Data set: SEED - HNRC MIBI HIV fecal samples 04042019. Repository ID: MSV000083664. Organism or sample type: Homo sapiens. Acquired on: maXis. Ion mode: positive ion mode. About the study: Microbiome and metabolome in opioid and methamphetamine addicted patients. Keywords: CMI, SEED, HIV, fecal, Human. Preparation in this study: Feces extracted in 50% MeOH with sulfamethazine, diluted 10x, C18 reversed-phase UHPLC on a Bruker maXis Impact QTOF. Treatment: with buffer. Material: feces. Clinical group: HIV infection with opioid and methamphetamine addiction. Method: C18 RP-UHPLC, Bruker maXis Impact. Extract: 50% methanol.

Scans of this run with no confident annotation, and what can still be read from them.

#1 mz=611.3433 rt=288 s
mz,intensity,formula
108.082,7,C7H10N+
150.092,22,C9H12NO+
168.103,100,C9H14NO2+
169.106,10,
172.079,18,
250.159,10,C15H22O3+•
275.176,33,C16H23N2O2+
276.180,12,
293.187,61,C16H25N2O3+
294.191,10,
Assignment: Ion formula probably C33H47N4O7+. Class: Tetrapyrroles and derivatives. (p = 0.85)

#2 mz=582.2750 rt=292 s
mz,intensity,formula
98.007,45,C4H4NS+
169.080,33,C8H13N2S+
250.159,100,
251.164,19,
268.170,27,
311.174,30,
347.158,28,C22H23N2S+
365.168,30,
382.194,19,
426.185,49,C23H28N3O3S+
Assignment: [M+H]+ of C30H39N5O5S; best candidate, uncertain: CNC(=O)NC(C(=O)NC(Cc1ccccc1)CC(O)C(Cc1ccccc1)NC(=O)OCc1cncs1)C(C)C. Class: Carboxylic acids and derivatives. (p = 0.65).
Candidates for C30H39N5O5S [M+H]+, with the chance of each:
CNC(=O)NC(C(=O)NC(Cc1ccccc1)CC(O)C(Cc1ccccc1)NC(=O)OCc1cncs1)C(C)C 65%
not listed 35%

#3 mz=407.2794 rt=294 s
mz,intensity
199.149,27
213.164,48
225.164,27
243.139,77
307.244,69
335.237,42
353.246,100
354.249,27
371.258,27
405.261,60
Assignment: Likely 3-alpha-7-beta-12-keto, CC(CCC(=O)O)C1CCC2C3C(O)CC4CC(O)CCC4(C)C3CC(=O)C12C (C24H38O5, [M+H]+).

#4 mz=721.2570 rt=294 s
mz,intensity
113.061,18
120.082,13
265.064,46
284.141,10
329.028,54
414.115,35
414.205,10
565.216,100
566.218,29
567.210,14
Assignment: By mass alone: 120.082 C8H10N+, 113.061 C6H9O2+. Formula: undetermined. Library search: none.

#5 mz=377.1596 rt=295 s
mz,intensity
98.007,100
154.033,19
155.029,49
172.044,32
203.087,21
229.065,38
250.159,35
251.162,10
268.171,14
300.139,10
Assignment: Formula: undetermined. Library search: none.

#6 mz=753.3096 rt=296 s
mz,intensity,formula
155.027,16,C6H7N2OS+
172.043,10,C7H10NO2S+
203.086,43,
229.065,44,
300.138,100,
301.139,12,
328.133,54,
329.136,11,
426.185,29,
427.189,7,
Assignment: [M+H]+ of C37H48N6O7S2; best candidate, uncertain: CC(C)C(NC(=O)N(C)Cc1csc(C(C)(O)CO)n1)C(=O)NC(Cc1ccccc1)CC(O)C(Cc1ccccc1)NC(=O)OCc1cncs1. Class: Carboxylic acids and derivatives. (p = 0.63).
Candidates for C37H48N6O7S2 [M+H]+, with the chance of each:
CC(C)C(NC(=O)N(C)Cc1csc(C(C)(O)CO)n1)C(=O)NC(Cc1ccccc1)CC(O)C(Cc1ccccc1)NC(=O)OCc1cncs1 63%
CC(C)C(NC(=O)N(C)Cc1csc(C(C)(C)OO)n1)C(=O)NC(Cc1ccccc1)CC(O)C(Cc1ccccc1)NC(=O)OCc1cncs1 8%
not listed 29%

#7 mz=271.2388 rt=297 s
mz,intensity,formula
81.071,6,C6H9+
90.055,16,C3H8NO2+
109.102,6,C8H13+
137.098,6,
139.076,7,C8H11O2+
151.149,6,C11H19+
167.143,7,C11H19O+
182.189,12,
195.139,15,
271.239,100,C15H31N2O2+ (precursor)
Assignment: Ion formula probably C15H31N2O2+. (p = 0.73)

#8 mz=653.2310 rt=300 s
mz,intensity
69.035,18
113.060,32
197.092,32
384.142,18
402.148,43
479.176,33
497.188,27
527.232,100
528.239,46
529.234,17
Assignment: Formula: undetermined. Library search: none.

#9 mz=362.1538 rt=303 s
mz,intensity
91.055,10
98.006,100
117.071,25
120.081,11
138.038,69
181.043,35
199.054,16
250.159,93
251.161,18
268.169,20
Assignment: By mass alone: 120.081 C8H10N+, 117.071 C9H9+, 91.055 C7H7+. Formula: undetermined. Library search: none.

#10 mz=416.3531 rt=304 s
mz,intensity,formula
114.093,6,C6H12NO+
147.118,7,C11H15+
161.134,30,C12H17+
162.137,4,
255.215,13,
273.221,26,C19H29O+
274.224,5,
398.342,17,C27H44NO+ (loss of H2O)
399.346,4,
416.353,100,C27H46NO2+ (precursor)
Assignment: Likely Tomatidine, CC1CCC2(NC1)OC1CC3C4CCC5CC(O)CCC5(C)C4CCC3(C)C1C2C (C27H45NO2, [M+H]+). Class: Steroids and steroid derivatives. (p = 0.90).
Candidates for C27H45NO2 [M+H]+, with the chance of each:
Tomatidine, CC1CCC2(NC1)OC1CC3C4CCC5CC(O)CCC5(C)C4CCC3(C)C1C2C 90%
not listed 10%

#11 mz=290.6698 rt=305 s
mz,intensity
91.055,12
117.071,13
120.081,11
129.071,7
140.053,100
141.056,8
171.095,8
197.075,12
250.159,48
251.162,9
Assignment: Formula: undetermined. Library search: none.

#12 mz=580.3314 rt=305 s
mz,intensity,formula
140.054,45,C7H10NS+
171.095,48,C8H15N2S+
197.075,100,C9H13N2OS+
198.078,11,
250.159,42,
268.149,95,C13H22N3OS+
269.151,16,
285.196,32,
296.143,27,C14H22N3O2S+
410.243,15,
Assignment: [M+H]+ of C32H45N5O3S; a weak lead is CC(C)c1nc(CN(C)C(=O)NC(C(=O)NC(Cc2ccccc2)CC(O)C(N)Cc2ccccc2)C(C)C)cs1 or something close to it. Class: Carboxylic acids and derivatives. (p = 0.52).
Candidates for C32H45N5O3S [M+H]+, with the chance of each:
CC(C)c1nc(CN(C)C(=O)NC(C(=O)NC(Cc2ccccc2)CC(O)C(N)Cc2ccccc2)C(C)C)cs1 48%
not listed 52%

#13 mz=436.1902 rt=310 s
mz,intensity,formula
92.050,6,C6H6N+
108.045,17,C6H6NO+
120.081,7,C8H10N+
146.097,5,C10H12N+
156.012,100,C6H6NO2S+
157.014,9,
158.008,5,
202.160,7,C14H20N+
241.101,11,C11H17N2O2S+
392.200,5,
Assignment: Likely CC(C)CN(CC(O)C(Cc1ccccc1)NC(=O)O)S(=O)(=O)c1ccc(N)cc1 (C21H29N3O5S, [M+H]+). (p = 0.74).
Candidates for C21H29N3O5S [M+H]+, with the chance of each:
CC(C)CN(CC(O)C(Cc1ccccc1)NC(=O)O)S(=O)(=O)c1ccc(N)cc1 74%
not listed 26%

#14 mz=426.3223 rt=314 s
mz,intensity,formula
159.119,8,
213.162,9,
227.181,6,C17H23+
245.151,8,
273.187,6,
337.251,9,
355.264,100,C24H35O2+ (loss of H9NO3)
356.269,23,
357.266,6,
373.274,11,C24H37O3+ (loss of 2 H2O + NH3)
Assignment: cholic acid, CC(CCC(=O)O)C1CCC2C3C(O)CC4CC(O)CCC4(C)C3CC(O)C12C or a close isomer (C24H40O5, [M+NH4]+). This scan alone may not settle the call. (p = 0.92).
Candidates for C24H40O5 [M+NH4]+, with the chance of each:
cholic acid, CC(CCC(=O)O)C1CCC2C3C(O)CC4CC(O)CCC4(C)C3CC(O)C12C 38%
CC(CCC(=O)O)C1C(O)CC2C3C(O)CC4CCCCC4(C)C3CC(O)C21C 5%
CC(CCC(=O)O)C1CC(O)C2C3CCC4CC(O)CCC4(C)C3C(O)CC12C 5%
avicholic acid, CC(CCC(=O)O)C1C(O)CC2C3C(O)CC4CC(O)CCC4(C)C3CCC21C 4%
CC(CCC(=O)O)C1CCC2C3C(O)CC4CC(O)CCC4(C)C3C(O)CC12C 3%
not listed 45%

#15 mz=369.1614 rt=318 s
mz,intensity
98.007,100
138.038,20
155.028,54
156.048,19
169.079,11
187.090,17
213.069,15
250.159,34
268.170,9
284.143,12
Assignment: Formula: undetermined. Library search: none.

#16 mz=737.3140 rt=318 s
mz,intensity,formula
155.028,29,C6H7N2OS+
169.080,11,C8H13N2S+
187.091,38,C8H15N2OS+
213.070,38,C9H13N2O2S+
266.132,16,
284.143,100,
285.146,17,
312.138,43,
313.141,10,
426.185,25,
Assignment: [M+H]+ of C37H48N6O6S2; best candidate, uncertain: Hydroxy Ritonavir, CC(C)C(NC(=O)N(C)Cc1csc(C(C)(C)O)n1)C(=O)NC(Cc1ccccc1)CC(O)C(Cc1ccccc1)NC(=O)OCc1cncs1. (p = 0.67).
Candidates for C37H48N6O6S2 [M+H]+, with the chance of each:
Hydroxy Ritonavir, CC(C)C(NC(=O)N(C)Cc1csc(C(C)(C)O)n1)C(=O)NC(Cc1ccccc1)CC(O)C(Cc1ccccc1)NC(=O)OCc1cncs1 67%
not listed 33%

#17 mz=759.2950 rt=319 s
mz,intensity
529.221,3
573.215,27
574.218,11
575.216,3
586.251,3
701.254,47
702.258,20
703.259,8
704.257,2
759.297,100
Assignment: Ion formula probably C37H48N6NaO6S2+. Class: Carboxylic acids and derivatives. (p = 0.84)

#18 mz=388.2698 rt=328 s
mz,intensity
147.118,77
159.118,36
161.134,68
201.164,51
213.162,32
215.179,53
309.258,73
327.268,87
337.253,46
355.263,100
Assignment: By mass alone: 161.134 C12H17+, 159.118 C12H15+. Formula: undetermined. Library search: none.

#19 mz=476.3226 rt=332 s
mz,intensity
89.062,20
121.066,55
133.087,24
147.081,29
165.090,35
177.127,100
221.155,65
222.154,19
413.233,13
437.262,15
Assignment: Composition C24H46NO8+; not identified further. This scan alone may not settle the call.

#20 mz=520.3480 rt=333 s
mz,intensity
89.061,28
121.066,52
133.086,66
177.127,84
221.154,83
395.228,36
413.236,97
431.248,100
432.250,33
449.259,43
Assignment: Ion formula probably C26H50NO9+. This scan alone may not settle the call.

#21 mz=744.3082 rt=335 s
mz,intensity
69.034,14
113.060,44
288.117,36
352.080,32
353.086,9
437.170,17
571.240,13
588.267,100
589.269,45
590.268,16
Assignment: By mass alone: 113.060 C6H9O2+, 69.034 C4H5O+. Formula: undetermined. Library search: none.

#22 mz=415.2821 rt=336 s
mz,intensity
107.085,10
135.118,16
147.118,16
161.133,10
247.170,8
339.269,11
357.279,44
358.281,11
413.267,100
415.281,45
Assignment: Composition C24H40NaO4+; not identified further.

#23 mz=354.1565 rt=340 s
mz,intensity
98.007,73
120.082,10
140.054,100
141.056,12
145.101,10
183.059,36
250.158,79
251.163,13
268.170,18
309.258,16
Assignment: Formula: undetermined. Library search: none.

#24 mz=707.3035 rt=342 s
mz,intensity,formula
140.053,45,C7H10NS+
171.097,37,C8H15N2S+
183.061,26,
197.074,64,C7H11N5S+•
250.158,23,
268.149,100,C13H22N3OS+
296.145,48,
396.196,23,
414.202,32,
426.185,30,
Assignment: C36H47N6O5S2+; most likely C36H46N6O5S2 as [M+H]+. No structure assigned. (p = 0.97).
Candidates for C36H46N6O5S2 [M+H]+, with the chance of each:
CC(C)c1nc(CNC(=O)NC(C(=O)NC(Cc2ccccc2)CC(O)C(Cc2ccccc2)NC(=O)OCc2cncs2)C(C)C)cs1 26%
CC(C)c1nc(CN(C)C(=O)NC(C(=O)NC(Cc2ccccc2)CC(O)C(Cc2ccccc2)NC(=O)Oc2cncs2)C(C)C)cs1 (in silico) 4%
CC(C)c1nc(CNC(=O)NC(C(=O)NC(Cc2ccccc2)C(O)CC(Cc2ccccc2)NC(=O)OCc2cncs2)C(C)C)cs1 (in silico) 3%
not listed 67%

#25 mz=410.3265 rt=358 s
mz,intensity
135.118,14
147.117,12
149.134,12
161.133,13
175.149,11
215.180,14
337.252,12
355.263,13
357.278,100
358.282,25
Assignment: C24H44NO4+; most likely C24H40O4 as [M+NH4]+. No structure assigned.

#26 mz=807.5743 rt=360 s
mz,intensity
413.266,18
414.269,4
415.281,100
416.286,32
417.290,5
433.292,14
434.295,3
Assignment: Composition C48H80NaO8+; not identified further. This scan alone may not settle the call.

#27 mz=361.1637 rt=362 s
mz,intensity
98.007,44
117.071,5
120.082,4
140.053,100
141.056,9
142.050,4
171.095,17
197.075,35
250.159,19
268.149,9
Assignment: By mass alone: 117.071 C9H9+. Formula candidates: C12H29N2O8S+, score 0.08. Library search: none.

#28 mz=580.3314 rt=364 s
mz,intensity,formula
140.052,45,
171.096,57,C8H15N2S+
197.075,98,C9H13N2OS+
250.161,35,
268.150,100,
269.151,22,
285.196,41,
296.142,27,C19H20O3+•
311.126,62,C17H17N3O3+•
410.242,17,C25H34N2OS+•
Assignment: [M+H]+ of C32H45N5O3S; a weak lead is CC(C)c1nc(CN(C)C(=O)NC(C(=O)NC(Cc2ccccc2)CC(O)C(N)Cc2ccccc2)C(C)C)cs1 or something close to it. (p = 0.52).
Candidates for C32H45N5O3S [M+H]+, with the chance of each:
CC(C)c1nc(CN(C)C(=O)NC(C(=O)NC(Cc2ccccc2)CC(O)C(N)Cc2ccccc2)C(C)C)cs1 46%
not listed 54%

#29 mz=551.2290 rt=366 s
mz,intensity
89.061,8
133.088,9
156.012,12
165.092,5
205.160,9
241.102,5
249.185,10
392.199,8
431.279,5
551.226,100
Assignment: Formula: undetermined. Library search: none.

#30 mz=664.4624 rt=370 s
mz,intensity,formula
87.045,11,C4H7O2+
89.060,43,C4H9O2+
131.071,13,C6H11O3+
133.086,100,C6H13O3+
134.089,8,
175.097,15,C8H15O4+
177.112,50,C8H17O4+
221.139,11,C10H21O5+
259.205,8,
522.308,12,
Assignment: Ion formula probably C34H66NO11+. (p = 0.69).
Candidates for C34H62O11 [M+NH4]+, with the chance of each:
Oxtoxynol-10, CC(C)(C)CC(C)(C)c1ccc(OCCOCCOCCOCCOCCOCCOCCOCCOCCOCCO)cc1 35%
CCCCCCCCc1ccc(OCCOCCOCCOCCOCCOCCOCCOCCOCCOCCO)cc1 8%
CCCCCCCCc1ccccc1OCCOCCOCCOCCOCCOCCOCCOCCOCCOCCO 6%
CC(C)(C)c1ccc(OCCOCCOCCOCCOCCOCCOCCOCCOCCOCCO)c(C(C)(C)C)c1 6%
CCCCCC(C)(C)c1ccc(OCCOCCOCCOCCOCCOCCOCCOCCOCCOCCO)cc1 5%
not listed 40%

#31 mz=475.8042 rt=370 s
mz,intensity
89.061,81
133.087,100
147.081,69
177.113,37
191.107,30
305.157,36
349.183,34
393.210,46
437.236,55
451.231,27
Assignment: By mass alone: 133.087 C6H13O3+, 89.061 C4H9O2+. Commonly read as 133.087 (polyethylene glycol unit), 89.061 (polyethylene glycol unit), though other structures fit. Formula: undetermined. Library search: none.

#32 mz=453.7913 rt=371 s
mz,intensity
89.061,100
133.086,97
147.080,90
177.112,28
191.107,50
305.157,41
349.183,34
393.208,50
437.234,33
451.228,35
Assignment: By mass alone: 89.061 C4H9O2+. Commonly read as 89.061 (polyethylene glycol unit), though other structures fit. Formula: undetermined. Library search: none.

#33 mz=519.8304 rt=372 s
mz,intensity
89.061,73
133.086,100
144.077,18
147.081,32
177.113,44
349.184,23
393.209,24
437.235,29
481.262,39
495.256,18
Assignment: By mass alone: 144.077 C5H10N3O2+, 89.061 C4H9O2+. Commonly read as 89.061 (polyethylene glycol unit), though other structures fit. Formula: undetermined. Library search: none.

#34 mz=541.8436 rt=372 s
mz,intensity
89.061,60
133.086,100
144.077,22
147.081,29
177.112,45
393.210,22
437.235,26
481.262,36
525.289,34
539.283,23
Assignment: By mass alone: 144.077 C5H10N3O2+, 89.061 C4H9O2+. Commonly read as 89.061 (polyethylene glycol unit), though other structures fit. Formula: undetermined. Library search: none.
